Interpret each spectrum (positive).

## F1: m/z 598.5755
[280.2992,220] C19H38N+
[298.3099,301] C19H40NO+
[300.2889,129] C18H38NO2+
[562.5547,103] C37H72NO2+ loss of 2 H2O
[580.5648,999] C37H74NO3+ loss of H2O
ID: A weak lead: Cer 37:0;O3, C37H75NO4, [M+H]+. It comes off at 1315 s.

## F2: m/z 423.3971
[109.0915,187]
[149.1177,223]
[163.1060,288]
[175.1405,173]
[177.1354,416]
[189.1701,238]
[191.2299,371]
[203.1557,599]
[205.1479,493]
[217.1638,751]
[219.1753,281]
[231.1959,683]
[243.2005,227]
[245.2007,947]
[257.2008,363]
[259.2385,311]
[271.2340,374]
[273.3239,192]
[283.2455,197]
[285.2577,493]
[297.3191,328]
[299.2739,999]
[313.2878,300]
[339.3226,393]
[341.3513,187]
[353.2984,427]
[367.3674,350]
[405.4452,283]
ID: Best ion formula, uncertain: C31H51+. Much of the strong signal is not assigned to this ion. It comes off at 1323 s.

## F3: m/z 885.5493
[547.2324,999] C33H31N4O4+
[579.2585,137] C34H35N4O5+
[606.2461,359] C35H34N4O6+•
[607.2538,891] C35H35N4O6+
[857.5554,102] C54H73N4O5+ loss of CO
[885.5498,79] precursor
ID: [M+H]+ of C55H72N4O6; a weak lead is Pheophytin-b, C=Cc1c(C)c2cc3nc(c4c5[nH]c(cc6nc(cc1[nH]2)C(C=O)=C6CC)c(C)c5C(=O)C4C(=O)OC)C(CCC(=O)OCC=C(C)CCCC(C)CCCC(C)CCCC(C)C)C3C or something close to it. It comes off at 1327 s.
Chance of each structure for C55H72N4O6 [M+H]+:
- 67% Pheophytin-b, C=Cc1c(C)c2cc3nc(c4c5[nH]c(cc6nc(cc1[nH]2)C(C=O)=C6CC)c(C)c5C(=O)C4C(=O)OC)C(CCC(=O)OCC=C(C)CCCC(C)CCCC(C)CCCC(C)C)C3C
- 33% something else

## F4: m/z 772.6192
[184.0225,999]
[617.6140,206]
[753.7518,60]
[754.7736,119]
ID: Best ion formula, uncertain: C44H87NO7P+. It comes off at 1328 s.

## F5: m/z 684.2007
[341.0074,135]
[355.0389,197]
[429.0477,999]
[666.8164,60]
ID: Likely siloxane background ion. This scan alone may not settle the call. It comes off at 1329 s.

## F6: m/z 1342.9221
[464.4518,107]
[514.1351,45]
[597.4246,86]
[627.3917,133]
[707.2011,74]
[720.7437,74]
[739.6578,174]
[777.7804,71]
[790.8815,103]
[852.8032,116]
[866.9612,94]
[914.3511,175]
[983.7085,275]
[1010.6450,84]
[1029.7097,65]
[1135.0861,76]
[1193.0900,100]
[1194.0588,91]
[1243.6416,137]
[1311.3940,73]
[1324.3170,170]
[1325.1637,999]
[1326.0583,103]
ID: Best ion formula, uncertain: C84H130NO8P2+. Another ion of the same compound would help confirm this. Much of the strong signal is not assigned to this ion. It comes off at 1329 s.

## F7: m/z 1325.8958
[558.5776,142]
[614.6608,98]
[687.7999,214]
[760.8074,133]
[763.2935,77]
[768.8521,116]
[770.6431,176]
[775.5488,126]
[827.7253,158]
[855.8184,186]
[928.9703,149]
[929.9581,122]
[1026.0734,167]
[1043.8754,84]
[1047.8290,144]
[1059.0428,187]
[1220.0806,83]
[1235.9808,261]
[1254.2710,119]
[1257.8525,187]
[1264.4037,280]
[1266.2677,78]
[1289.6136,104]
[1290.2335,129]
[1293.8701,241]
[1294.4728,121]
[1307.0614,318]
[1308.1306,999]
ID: Best ion formula, uncertain: C84H127O8P2+. Another ion of the same compound would help confirm this. Much of the strong signal is not assigned to this ion. It comes off at 1329 s.

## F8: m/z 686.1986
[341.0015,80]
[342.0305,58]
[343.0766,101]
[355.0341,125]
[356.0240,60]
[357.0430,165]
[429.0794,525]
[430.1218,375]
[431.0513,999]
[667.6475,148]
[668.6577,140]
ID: Likely siloxane background ion. This scan alone may not settle the call. It comes off at 1331 s.

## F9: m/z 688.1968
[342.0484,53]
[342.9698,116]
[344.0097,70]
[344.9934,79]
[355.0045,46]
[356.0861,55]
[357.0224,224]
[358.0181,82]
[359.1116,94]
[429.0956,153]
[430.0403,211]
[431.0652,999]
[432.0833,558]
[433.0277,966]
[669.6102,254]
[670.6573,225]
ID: Formula candidates: C34H35NNaO13+ 0.11. It comes off at 1331 s.

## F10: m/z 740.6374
[378.2950,115]
[470.4528,383]
[471.4462,74]
[488.4821,999] C33H62NO+
[489.4604,197]
[722.7115,73]
ID: Ion C44H86NO7+, likely [M+H]+ of C44H85NO7; structure open. This scan alone may not settle the call. It comes off at 1333 s.

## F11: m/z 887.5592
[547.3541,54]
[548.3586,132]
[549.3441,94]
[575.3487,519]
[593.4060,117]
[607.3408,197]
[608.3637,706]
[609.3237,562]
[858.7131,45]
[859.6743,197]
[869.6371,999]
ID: Best ion formula, uncertain: C55H73N4O6+. The selected precursor is its M+2 isotope peak. It comes off at 1333 s.

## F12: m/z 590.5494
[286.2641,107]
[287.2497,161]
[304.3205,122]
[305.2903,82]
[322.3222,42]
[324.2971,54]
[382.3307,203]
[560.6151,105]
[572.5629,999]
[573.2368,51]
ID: Ion formula C38H72NO3+; adduct and structure open. This scan alone may not settle the call. Much of the strong signal is not assigned to this ion. It comes off at 1337 s.

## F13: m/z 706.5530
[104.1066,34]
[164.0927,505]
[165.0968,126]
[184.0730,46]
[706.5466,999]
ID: Low-mass fragments fit 164.0927 C7H10N5+, 104.1066 C5H14NO+. It comes off at 1340 s.

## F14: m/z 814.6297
[184.0237,999] C7H6NO5+
[796.7410,165]
ID: Best ion formula, uncertain: C46H89NO8P+. This scan alone may not settle the call. It comes off at 1341 s.

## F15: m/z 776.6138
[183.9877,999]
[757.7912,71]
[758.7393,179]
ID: Best ion formula, uncertain: C43H87NO8P+. It comes off at 1343 s.

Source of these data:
Source given for the study: soil microbial community
Mass spectrometer: LTQ Orbitrap Velos Pro
Treatment: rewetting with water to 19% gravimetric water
Time: 20 min after wet-up
Material: arid grassland soil
Method: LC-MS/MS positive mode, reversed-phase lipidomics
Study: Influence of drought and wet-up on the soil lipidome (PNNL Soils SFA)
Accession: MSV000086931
